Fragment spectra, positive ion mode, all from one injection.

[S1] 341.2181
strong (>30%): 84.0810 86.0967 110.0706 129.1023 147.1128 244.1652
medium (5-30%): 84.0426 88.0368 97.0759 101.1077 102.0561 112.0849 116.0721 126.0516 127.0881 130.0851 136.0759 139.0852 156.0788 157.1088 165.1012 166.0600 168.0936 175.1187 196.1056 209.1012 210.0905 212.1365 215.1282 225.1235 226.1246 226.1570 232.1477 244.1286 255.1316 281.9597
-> Likely formula C16H28N4O4 ([M+H]+, ion C16H29N4O4+). Observed at 1.0 min.
Structure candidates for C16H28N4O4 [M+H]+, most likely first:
prolylprolyllysine, NCCCCC(NC(=O)C1CCCN1C(=O)C1CCCN1)C(=O)O, p=0.10
none of these, p=0.90
Peaks:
84.0810 = C5H10N+
86.0967 = C5H12N+
97.0759 = C5H9N2+
101.1077 = C5H13N2+
110.0706 = C5H8N3+
129.1023 = C6H13N2O+
136.0759 = C8H10NO+
147.1128 = C6H15N2O2+ (C10H14N2O2 lost)
157.1088 = C6H13N4O+ (C10H16O3 lost)
175.1187 = C6H15N4O2+ (C10H14O2 lost)
215.1282 = C11H19O4+ (C5H10N4 lost)
225.1235 = C11H17N2O3+ (C5H12N2O lost)
244.1286 = C10H18N3O4+ (C6H11N lost)
244.1652 = C11H22N3O3+ (C5H7NO lost)

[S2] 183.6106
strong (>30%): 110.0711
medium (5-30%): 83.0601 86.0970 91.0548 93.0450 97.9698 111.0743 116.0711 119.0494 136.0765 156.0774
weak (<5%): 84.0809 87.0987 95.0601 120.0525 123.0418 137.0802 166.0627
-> No formula scored well. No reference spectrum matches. Observed at 1.0 min.

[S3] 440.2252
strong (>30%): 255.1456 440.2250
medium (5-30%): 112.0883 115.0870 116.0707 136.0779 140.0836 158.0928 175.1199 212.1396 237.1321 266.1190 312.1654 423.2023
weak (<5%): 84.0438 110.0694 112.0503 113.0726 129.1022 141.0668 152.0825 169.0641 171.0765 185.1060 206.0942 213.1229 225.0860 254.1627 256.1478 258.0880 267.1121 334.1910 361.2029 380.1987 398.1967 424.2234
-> Likely formula C18H29N7O6 ([M+H]+, ion C18H30N7O6+). This scan alone may not settle the call. Observed at 1.0 min.
Structure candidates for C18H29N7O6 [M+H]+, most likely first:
N=C(N)NCCCC(NC(=O)C1CCCN1C(=O)CNC(=O)C1CCC(=O)N1)C(=O)O (in silico), p=0.13
none of these, p=0.87
Peaks:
84.0438 = C4H6NO+
112.0503 = C4H6N3O+
115.0870 = C5H11N2O+
116.0707 = C5H10NO2+
129.1022 = C6H13N2O+
141.0668 = C6H9N2O2+
152.0825 = C7H10N3O+
158.0928 = C6H12N3O2+
169.0641 = C12H9O+
171.0765 = C7H11N2O3+
175.1199 = C6H15N4O2+
212.1396 = C10H18N3O2+
213.1229 = C10H17N2O3+
255.1456 = C11H19N4O3+ (C7H11N3O3 lost)
312.1654 = C13H22N5O4+ (C5H8N2O2 lost)
440.2250 = C18H30N7O6+ precursor

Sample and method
Source given for the study: multiple bacteria species
MS platform: maXis
Study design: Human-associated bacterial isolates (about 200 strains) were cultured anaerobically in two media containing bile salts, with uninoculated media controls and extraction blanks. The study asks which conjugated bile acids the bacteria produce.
This injection: strain: Bacteroides sp. D2; material: bacterial culture; method: polar C18 reverse phase, positive ESI, maXis Q-ToF; medium: reinforced clostridial medium with bile salts; extract: methanol; time: 72 h anaerobic incubation
Title: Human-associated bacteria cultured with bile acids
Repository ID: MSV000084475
